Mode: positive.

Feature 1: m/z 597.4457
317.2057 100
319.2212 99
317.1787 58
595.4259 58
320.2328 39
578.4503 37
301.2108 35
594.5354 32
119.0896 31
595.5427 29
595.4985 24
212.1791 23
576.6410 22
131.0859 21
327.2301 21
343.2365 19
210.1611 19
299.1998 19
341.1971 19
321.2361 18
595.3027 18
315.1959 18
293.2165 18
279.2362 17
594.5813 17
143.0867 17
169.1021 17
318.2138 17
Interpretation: Fragments with one fitting formula: 131.0859 C10H11+. It comes off at 8.5 min.

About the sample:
Source given for the study: animalia
Instrument: maXis
Preparation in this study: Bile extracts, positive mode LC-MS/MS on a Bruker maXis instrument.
Method: positive mode LC-MS/MS, maXis
Material: bile
Project: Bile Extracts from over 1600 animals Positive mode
